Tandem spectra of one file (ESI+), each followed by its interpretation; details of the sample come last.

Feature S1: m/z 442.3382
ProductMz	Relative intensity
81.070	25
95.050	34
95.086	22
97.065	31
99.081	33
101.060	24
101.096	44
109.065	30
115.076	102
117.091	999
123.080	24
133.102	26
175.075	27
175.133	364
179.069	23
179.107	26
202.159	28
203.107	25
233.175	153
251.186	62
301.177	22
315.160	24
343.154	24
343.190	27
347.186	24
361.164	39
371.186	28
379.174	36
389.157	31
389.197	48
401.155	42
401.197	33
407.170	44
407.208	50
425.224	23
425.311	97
[M+NH4]+ of C21H44O8, probably PPG (7), CC(O)COC(C)COC(C)COC(C)COC(C)COC(C)COC(C)CO. (p = 0.72). tR 426 s.
Ranked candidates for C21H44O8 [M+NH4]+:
PPG (7), CC(O)COC(C)COC(C)COC(C)COC(C)COC(C)COC(C)CO: 72%
CC(O)COCC(C)OCC(C)OCC(C)OCC(C)OCC(C)OCC(C)O: 4%
other: 24%

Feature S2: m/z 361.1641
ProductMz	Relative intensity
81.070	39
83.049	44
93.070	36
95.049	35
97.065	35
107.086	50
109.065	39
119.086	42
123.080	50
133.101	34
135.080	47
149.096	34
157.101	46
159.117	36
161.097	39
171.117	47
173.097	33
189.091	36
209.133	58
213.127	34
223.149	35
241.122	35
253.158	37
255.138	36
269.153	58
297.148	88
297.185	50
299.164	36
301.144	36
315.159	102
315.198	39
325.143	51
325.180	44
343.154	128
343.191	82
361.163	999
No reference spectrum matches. Tentative formulas, best first: C20H25O6+ (85% of fragment height); C12H29N2O8S+ (76% of fragment height). Neutral losses: H2O to 343.154, 2 H2O to 325.143, CH2O2 to 315.159, CH2O2 + H2O to 297.148. Small ions: 171.117 C13H15+, 157.101 C12H13+, 135.080 C9H11O+, 107.086 C8H11+, 83.049 C5H7O+. tR 431 s.

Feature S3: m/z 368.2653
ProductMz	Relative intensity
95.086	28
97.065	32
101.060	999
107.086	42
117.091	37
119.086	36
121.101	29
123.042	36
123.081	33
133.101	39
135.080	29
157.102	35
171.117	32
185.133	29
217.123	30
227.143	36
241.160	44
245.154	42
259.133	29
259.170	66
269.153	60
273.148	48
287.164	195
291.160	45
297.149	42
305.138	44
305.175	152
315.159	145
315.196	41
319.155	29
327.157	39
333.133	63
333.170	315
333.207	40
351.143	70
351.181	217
Ion C17H38NO7+, likely [M+NH4]+ of C17H34O7; structure open. Much of the strong signal is not assigned to this ion. tR 433 s.

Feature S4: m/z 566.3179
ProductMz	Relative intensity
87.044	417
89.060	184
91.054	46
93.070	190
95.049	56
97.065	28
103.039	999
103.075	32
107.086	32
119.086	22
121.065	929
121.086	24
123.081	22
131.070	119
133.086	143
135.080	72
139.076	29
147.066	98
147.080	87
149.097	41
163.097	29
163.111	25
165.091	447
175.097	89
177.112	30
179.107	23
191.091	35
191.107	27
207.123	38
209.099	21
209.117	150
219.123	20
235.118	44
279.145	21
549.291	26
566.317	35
Assigned ions: 165.091 C10H13O2+, 121.065 C8H9O+, 103.039 C4H7O3+, 87.044 C4H7O2+. [M+NH4]+ of C26H44O12; best candidate, uncertain: O=C(O)COCCOCCOCCOCCOCCOCCOCCOCCOCCOc1ccccc1. (p = 0.56). tR 434 s.
Ranked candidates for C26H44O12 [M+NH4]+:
O=C(O)COCCOCCOCCOCCOCCOCCOCCOCCOCCOc1ccccc1: 56%
other: 44%

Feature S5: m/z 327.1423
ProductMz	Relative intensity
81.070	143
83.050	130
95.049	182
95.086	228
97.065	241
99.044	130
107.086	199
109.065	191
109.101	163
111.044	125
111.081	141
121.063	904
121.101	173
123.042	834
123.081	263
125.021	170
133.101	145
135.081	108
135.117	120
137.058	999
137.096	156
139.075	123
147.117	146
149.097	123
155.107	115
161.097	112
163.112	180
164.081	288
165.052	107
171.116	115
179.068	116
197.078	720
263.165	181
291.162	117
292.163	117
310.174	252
Ion C14H24NaO7+, likely [M+Na]+ of C14H24O7; structure open. (p = 0.73). tR 440 s.

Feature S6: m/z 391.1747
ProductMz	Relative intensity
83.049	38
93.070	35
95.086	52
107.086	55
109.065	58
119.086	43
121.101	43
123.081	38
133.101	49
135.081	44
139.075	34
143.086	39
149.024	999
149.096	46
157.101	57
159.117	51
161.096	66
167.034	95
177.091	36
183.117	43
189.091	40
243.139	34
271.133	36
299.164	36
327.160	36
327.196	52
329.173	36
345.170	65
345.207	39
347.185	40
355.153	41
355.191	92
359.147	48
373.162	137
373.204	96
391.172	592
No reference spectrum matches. Tentative formulas, best first: C21H27O7+ (79% of fragment height). If right, neutral C21H26O7, [M+H]+. Small ions: 159.117 C12H15+, 157.101 C12H13+, 109.065 C7H9O+, 107.086 C8H11+, 95.086 C7H11+. tR 441 s.

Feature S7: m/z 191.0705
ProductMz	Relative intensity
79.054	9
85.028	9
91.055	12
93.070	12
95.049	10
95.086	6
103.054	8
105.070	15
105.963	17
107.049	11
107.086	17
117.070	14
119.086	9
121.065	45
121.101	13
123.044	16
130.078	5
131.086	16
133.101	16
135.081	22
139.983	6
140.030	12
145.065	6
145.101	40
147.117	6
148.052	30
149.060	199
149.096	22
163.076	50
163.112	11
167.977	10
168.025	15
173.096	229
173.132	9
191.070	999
Assigned ions: 163.076 C10H11O2+, 149.060 C9H9O2+. Composition C11H11O3+; not identified further. (p = 1.00). tR 443 s.

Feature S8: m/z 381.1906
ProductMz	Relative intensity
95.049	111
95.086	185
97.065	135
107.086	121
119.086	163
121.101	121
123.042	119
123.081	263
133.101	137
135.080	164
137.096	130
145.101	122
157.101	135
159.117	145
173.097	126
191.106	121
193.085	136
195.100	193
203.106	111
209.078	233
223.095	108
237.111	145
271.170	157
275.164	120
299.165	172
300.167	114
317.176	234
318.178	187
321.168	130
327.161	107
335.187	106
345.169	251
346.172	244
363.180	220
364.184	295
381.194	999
Peaks explained: 345.169 C20H25O5+, 299.165 C19H23O3+, 95.086 C7H11+. Tentative composition C20H29O7+. (p = 0.75). tR 443 s.

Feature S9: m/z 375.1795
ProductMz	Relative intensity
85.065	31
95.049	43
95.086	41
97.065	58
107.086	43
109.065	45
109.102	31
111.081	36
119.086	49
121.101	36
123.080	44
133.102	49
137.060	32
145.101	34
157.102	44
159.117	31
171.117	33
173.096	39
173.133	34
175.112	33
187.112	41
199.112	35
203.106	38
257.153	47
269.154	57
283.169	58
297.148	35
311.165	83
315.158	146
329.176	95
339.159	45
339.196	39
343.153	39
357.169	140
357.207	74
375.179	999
Tentative composition C21H27O6+. A better scan would help confirm this. (p = 0.75). tR 443 s.

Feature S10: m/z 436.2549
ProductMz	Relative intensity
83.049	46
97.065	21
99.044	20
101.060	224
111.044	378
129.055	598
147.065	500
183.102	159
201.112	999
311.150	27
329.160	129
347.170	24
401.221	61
Fragments: 201.112 C10H17O4+, 183.102 C10H15O3+, 147.065 C6H11O4+, 129.055 C6H9O3+, 111.044 C6H7O2+, 101.060 C5H9O2+. [M+NH4]+ of C20H34O9, probably (AA-BD)2 linear, O=C(O)CCCCC(=O)OCCCCOC(=O)CCCCC(=O)OCCCCO. Likely class: Hydroxy acids and derivatives. (p = 0.82). tR 445 s.
Ranked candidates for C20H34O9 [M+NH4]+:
(AA-BD)2 linear, O=C(O)CCCCC(=O)OCCCCOC(=O)CCCCC(=O)OCCCCO: 82%
other: 18%

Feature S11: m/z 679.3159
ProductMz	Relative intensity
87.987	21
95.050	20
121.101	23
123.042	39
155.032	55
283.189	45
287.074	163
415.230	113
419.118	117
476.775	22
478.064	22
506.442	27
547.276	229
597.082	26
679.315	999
Assigned ions: 547.276 C26H43O12+, 287.074 C10H16NaO8+. Ion C29H52NaO16+, likely [M+Na]+ of C29H52O16; structure open. (p = 0.76). tR 445 s.

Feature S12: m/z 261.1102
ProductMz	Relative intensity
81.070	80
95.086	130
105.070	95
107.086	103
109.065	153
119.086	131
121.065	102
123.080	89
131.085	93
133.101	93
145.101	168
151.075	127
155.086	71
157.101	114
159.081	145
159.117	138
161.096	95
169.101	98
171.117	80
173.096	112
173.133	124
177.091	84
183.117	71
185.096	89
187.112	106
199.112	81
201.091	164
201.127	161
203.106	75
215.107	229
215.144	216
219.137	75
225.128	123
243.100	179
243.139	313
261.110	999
Fragments: 243.100 C13H16NaO3+, 145.101 C11H13+. Ion C13H18NaO4+, likely [M+Na]+ of C13H18O4; structure open. (p = 0.88). tR 446 s.

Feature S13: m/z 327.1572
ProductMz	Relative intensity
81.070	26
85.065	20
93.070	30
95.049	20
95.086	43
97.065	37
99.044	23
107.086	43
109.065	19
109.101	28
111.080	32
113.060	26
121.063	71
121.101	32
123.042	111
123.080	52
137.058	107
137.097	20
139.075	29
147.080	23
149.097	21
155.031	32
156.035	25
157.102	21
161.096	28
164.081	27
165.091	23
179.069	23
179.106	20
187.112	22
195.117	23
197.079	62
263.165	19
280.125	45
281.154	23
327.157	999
Ion C18H24NaO4+, likely [M+Na]+ of C18H24O4; structure open. (p = 0.77). tR 446 s.

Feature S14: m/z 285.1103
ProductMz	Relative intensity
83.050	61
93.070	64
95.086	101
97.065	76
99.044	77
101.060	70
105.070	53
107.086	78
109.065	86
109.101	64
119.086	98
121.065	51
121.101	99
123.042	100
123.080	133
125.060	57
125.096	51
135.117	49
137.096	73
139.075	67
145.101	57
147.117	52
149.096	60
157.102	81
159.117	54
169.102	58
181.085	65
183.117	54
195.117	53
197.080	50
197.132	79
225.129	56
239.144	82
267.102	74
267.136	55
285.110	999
Fragment formulas: 123.042 C5H8NaO2+, 121.101 C9H13+, 119.086 C9H11+, 95.086 C7H11+. Tentative composition C15H18NaO4+. (p = 0.86). tR 447 s.

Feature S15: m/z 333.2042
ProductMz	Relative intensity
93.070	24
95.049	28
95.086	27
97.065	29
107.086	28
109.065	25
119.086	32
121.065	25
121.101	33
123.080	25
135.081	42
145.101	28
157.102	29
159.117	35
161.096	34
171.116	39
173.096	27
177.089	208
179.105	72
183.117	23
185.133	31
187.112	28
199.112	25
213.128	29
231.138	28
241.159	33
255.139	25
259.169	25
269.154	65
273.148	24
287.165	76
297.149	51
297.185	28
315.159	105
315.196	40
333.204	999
Tentative composition C18H30NaO4+. This spectrum alone may not be enough to confirm it. (p = 0.79). tR 450 s.

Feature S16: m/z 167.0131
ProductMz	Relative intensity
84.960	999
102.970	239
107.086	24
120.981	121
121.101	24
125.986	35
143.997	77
Likely inorganic or metal-containing ion. (p = 0.80). tR 451 s.

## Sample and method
Source given for the study: environmental samples
Mass spectrometer: Q Exactive
Study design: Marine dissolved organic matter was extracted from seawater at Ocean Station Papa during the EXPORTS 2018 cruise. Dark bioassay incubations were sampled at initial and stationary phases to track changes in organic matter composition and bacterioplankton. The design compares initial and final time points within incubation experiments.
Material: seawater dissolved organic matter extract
Setting: dark incubation experiment
Extract: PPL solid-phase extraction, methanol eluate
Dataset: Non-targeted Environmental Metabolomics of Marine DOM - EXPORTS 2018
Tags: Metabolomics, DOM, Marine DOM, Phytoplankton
